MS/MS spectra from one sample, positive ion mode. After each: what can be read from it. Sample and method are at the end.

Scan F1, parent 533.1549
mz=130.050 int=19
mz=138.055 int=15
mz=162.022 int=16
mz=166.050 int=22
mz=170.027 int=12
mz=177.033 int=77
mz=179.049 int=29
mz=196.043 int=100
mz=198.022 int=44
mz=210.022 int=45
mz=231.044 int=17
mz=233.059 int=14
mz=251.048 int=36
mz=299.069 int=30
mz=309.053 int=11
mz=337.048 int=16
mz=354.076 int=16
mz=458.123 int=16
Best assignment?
Likely formula C20H28N4O11S ([M+H]+, ion C20H29N4O11S+). Likely class: Carboxylic acids and derivatives. Confidence 0.81. Eluted at 105 s.
Peak assignments: 130.050 C5H8NO3+; 138.055 C7H8NO2+; 162.022 C5H8NO3S+; 166.050 C8H8NO3+; 170.027 C7H8NO2S+; 196.043 C9H10NO2S+; 198.022 C8H8NO3S+; 210.022 C9H8NO3S+; 299.069 C12H15N2O5S+; 309.053 C13H13N2O5S+; 337.048 C14H13N2O6S+; 354.076 C14H16N3O6S+; 458.123 C18H24N3O9S+

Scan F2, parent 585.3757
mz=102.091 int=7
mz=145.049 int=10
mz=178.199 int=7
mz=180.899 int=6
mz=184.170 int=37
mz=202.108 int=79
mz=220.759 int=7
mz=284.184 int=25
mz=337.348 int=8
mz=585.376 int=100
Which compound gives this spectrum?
Likely formula C30H52N2O9 ([M+H]+, ion C30H53N2O9+). This scan alone may not settle the call. Confidence 0.73. Eluted at 108 s.
Peak assignments: 102.091 C5H12NO+; 145.049 C6H9O4+; 184.170 C11H22NO+; 202.108 C9H16NO4+; 337.348 C23H45O+; 585.376 C30H53N2O9+ (precursor)
Chance of each structure for C30H52N2O9 [M+H]+: CC1(C)CC(O)CC(C)(C)N1CCOC(=O)CCC(=O)OC1CC(C)(C)N(CCOC(=O)CCC(=O)O)C(C)(C)C1 (in silico) (0.12); other (0.88)

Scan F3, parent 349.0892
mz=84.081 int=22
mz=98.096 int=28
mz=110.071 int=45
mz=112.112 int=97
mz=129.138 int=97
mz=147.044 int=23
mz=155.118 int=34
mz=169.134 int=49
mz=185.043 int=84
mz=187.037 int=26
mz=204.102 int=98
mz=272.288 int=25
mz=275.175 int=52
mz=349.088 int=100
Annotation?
Mass differences fit C6H10O5 to 187.037. Fragments with one fitting formula: 169.134 C9H17N2O+, 155.118 C8H15N2O+, 129.138 C7H17N2+, 112.112 C7H14N+, 110.071 C5H8N3+, 98.096 C6H12N+, 84.081 C5H10N+. Often a marker: 110.071 (histidine immonium), 84.081 (lysine or pipecolate immonium); isomers are possible. Eluted at 110 s.

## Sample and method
Source: Zea mays
Instrument: Q-Exactive
Preparation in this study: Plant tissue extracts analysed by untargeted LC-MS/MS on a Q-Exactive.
Run details: treatment: uninoculated control; time: time point T3; material: root
Project: Corn Time Laps II
Keywords: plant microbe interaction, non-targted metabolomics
